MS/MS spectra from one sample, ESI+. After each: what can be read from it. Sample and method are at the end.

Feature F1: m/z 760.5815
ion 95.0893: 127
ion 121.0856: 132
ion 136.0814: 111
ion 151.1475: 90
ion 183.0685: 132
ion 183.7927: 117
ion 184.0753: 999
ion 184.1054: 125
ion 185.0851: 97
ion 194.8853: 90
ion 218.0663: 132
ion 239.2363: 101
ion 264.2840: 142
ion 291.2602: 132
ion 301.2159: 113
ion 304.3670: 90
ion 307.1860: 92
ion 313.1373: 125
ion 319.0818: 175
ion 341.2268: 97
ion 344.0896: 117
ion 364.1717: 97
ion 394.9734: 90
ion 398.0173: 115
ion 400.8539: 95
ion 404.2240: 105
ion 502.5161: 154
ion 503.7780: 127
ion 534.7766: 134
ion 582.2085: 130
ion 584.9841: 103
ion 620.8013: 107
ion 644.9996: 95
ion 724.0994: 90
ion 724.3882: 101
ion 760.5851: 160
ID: Probably PC 34:1, C42H82NO8P, as [M+H]+. Retention 337 s.

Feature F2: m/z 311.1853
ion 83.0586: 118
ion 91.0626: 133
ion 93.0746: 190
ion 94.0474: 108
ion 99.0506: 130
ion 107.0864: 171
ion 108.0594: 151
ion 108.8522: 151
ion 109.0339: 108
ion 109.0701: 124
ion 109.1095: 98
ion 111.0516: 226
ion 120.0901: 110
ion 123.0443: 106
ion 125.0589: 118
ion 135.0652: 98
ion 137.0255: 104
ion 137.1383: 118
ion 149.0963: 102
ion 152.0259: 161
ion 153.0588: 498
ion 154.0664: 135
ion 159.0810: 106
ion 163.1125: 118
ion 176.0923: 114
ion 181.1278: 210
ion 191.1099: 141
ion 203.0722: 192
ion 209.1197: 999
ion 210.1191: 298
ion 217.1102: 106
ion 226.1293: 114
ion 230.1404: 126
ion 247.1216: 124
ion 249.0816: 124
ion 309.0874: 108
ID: By mass alone: 163.1125 C11H15O+, 149.0963 C10H13O+, 123.0443 C7H7O2+, 107.0864 C8H11+. Retention 353 s.

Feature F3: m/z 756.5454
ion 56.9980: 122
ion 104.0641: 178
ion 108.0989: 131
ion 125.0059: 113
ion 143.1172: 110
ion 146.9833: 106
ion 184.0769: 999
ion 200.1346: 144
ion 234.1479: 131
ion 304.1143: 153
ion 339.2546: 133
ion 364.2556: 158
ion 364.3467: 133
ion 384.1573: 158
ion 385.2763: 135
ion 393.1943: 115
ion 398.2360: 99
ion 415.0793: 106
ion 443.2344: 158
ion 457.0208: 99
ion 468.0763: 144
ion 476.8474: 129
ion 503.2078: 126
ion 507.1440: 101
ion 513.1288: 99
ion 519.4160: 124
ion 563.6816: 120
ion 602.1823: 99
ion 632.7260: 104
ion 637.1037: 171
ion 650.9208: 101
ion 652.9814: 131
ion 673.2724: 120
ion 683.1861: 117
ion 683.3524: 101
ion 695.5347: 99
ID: Tentative composition C40H80NNaO8P+. Another ion of the same compound would help confirm this. Retention 364 s.

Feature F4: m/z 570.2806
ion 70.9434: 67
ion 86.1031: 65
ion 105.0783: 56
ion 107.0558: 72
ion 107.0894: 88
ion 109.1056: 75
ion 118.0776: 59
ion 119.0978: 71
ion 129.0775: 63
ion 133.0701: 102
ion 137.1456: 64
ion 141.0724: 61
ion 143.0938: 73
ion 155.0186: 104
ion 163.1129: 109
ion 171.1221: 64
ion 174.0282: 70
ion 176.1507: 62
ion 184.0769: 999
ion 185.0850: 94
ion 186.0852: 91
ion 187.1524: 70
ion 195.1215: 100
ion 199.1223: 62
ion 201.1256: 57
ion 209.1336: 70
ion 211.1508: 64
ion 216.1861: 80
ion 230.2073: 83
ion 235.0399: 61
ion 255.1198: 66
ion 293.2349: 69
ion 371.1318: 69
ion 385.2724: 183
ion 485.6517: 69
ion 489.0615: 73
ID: Tentative composition C28H45NO9P+. Another ion of the same compound would help confirm this. Retention 393 s.

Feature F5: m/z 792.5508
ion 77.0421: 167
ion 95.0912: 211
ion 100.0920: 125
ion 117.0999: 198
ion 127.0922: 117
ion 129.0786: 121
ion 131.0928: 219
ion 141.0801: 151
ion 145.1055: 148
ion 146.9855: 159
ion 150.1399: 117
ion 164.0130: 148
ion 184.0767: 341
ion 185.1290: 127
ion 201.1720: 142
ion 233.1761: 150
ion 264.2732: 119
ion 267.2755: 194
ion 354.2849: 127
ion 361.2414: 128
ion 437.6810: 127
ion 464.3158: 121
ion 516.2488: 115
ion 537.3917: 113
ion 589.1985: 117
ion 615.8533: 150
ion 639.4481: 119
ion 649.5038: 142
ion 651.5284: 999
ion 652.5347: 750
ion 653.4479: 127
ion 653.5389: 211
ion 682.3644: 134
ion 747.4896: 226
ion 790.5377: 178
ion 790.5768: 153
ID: Tentative composition C45H79NO8P+. Retention 394 s.

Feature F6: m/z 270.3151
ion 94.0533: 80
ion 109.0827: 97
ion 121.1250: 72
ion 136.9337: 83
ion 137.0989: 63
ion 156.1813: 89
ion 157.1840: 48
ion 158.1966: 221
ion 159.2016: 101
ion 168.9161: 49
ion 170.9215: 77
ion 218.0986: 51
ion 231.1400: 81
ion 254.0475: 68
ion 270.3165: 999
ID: Tentative composition C18H40N+. Retention 396 s.

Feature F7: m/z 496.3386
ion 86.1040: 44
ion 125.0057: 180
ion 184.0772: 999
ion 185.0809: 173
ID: Composition C24H51NO7P+; not identified further. Retention 402 s.

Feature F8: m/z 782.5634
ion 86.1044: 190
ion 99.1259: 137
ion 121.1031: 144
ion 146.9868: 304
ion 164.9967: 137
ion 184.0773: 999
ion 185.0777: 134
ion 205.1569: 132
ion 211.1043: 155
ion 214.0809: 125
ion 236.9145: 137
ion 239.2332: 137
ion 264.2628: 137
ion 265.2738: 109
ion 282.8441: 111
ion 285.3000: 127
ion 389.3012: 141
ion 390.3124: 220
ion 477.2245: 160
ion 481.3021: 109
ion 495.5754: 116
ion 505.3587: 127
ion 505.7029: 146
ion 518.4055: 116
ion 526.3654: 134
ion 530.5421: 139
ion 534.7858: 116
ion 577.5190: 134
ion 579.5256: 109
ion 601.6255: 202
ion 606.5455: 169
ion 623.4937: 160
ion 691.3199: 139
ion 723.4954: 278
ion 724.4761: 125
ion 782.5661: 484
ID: Tentative composition C44H81NO8P+. A better scan would help confirm this. Retention 418 s.

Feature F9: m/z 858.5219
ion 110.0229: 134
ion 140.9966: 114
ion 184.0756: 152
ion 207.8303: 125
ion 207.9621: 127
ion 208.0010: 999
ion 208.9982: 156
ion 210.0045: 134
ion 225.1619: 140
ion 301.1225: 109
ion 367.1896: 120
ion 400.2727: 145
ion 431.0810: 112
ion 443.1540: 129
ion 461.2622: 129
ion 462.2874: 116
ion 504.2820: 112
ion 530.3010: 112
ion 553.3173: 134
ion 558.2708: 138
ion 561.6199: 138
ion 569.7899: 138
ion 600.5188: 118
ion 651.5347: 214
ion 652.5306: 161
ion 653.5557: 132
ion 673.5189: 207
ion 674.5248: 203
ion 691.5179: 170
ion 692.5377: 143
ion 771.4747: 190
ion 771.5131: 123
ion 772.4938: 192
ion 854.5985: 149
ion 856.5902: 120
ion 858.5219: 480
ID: Tentative composition C46H78NNaO10P+. Another ion of the same compound would help confirm this. Retention 421 s.
Assigned peaks: 858.5219 C46H78NNaO10P+ (precursor); 600.5188 C35H70NO6+; 553.3173 C33H45O7+; 301.1225 C21H17O2+; 208.9982 C7H7NaO4P+; 207.9621 C2H4NNaO7P+; 184.0756 C12H10NO+; 110.0229 C5H4NO2+

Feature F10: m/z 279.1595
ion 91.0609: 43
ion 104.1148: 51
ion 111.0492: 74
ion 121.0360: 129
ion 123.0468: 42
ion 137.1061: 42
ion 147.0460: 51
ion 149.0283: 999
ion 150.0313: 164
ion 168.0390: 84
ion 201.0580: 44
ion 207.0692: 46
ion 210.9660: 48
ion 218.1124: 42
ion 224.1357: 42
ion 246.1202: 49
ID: Likely formula C16H22O4 ([M+H]+, ion C16H23O4+). Much of the strong signal is not assigned to this ion. Retention 448 s.

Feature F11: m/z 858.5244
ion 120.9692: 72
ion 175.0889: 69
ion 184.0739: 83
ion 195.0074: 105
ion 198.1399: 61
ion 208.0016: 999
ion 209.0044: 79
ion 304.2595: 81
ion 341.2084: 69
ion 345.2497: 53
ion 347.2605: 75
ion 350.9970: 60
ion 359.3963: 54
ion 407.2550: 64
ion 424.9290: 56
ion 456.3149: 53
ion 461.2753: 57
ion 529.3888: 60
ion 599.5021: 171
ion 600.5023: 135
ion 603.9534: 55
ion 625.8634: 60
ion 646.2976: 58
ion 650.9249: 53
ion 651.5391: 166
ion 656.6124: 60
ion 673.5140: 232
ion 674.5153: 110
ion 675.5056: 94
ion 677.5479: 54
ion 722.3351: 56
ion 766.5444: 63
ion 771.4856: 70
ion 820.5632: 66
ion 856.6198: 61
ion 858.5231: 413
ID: A weak lead: PS 40:6, C46H78NO10P, [M+Na]+. Retention 482 s.
Assigned peaks: 858.5231 C46H78NNaO10P+ (precursor); 304.2595 C18H35NNaO+; 120.9692 C2H2O4P+

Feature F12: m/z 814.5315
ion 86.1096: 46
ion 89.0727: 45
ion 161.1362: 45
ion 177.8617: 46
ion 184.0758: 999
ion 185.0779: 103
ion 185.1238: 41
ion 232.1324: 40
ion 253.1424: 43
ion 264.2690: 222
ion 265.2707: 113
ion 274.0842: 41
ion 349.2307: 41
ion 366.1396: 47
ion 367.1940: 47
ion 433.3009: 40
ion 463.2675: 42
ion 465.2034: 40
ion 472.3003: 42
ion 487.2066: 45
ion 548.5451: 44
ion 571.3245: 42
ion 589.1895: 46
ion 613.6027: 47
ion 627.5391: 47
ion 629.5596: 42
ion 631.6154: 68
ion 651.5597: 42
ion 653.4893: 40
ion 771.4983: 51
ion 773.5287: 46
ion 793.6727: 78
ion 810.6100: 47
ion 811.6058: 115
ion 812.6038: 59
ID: Tentative composition C45H78NNaO8P+. Another ion of the same compound would help confirm this. Retention 488 s.
Assigned peaks: 771.4983 C43H73NaO8P+ (C2H5N lost); 264.2690 C18H34N+; 232.1324 C14H18NO2+; 184.0758 C12H10NO+

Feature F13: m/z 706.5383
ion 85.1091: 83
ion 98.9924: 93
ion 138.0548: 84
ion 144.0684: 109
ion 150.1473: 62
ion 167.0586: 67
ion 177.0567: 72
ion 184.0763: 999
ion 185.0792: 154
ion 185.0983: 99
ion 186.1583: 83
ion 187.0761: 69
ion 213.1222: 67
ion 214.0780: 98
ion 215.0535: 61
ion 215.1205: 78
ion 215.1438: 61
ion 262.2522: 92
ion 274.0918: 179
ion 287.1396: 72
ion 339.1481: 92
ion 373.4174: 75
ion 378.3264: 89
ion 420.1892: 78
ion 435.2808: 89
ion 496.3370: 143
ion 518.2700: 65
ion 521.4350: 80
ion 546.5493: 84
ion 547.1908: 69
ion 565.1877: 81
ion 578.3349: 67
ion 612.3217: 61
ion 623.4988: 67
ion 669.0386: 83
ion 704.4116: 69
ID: Probably PC 30:0, C38H76NO8P, as [M+H]+. Retention 503 s.
Assigned peaks: 623.4988 C34H72O7P+ (C4H5NO lost); 521.4350 C29H62O5P+; 496.3370 C24H51NO7P+; 287.1396 C14H24O4P+; 262.2522 C18H32N+; 215.1438 C15H19O+; 187.0761 C12H11O2+; 184.0763 C12H10NO+; 138.0548 C7H8NO2+

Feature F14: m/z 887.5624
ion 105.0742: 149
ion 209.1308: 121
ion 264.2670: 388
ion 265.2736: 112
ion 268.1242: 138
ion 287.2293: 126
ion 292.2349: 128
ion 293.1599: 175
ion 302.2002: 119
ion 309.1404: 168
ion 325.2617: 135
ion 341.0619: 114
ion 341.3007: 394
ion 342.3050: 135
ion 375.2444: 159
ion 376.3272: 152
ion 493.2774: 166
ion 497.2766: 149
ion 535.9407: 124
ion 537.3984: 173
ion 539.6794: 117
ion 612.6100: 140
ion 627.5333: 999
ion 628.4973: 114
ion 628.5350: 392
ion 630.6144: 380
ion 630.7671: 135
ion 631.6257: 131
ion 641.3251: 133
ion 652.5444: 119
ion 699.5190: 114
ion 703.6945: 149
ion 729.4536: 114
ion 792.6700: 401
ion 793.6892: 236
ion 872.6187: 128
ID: Probably PI 38:4, C47H83O13P, as [M+H]+. Retention 515 s.

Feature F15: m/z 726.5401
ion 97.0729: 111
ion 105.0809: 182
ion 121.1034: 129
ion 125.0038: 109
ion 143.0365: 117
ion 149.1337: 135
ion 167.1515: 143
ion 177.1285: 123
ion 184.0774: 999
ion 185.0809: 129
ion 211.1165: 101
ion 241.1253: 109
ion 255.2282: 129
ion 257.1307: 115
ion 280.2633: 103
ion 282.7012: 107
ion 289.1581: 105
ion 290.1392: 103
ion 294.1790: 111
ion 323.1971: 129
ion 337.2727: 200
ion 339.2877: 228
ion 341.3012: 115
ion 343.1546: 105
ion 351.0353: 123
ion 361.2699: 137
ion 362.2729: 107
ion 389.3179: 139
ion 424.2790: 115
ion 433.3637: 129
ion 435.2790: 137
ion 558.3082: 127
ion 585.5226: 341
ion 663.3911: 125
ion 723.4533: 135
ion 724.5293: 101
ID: Tentative composition C41H77NO7P+. Retention 551 s.

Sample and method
Sample origin: Mus musculus
MS platform: maXis
Preparation in this study: Tissue and swab extracts in ethanol-water (9:1) or methanol-water (1:1) with sulfa drug internal standards; reverse phase C18 LC-MS, ESI positive, maXis impact HD QTOF.
Sex: female
Health: healthy
Method: extraction methanol-water (1:1); C18 positive ESI
Extract: methanol-water (1:1)
Genotype: specific pathogen free
Study: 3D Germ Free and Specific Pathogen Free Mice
Keywords: mouse
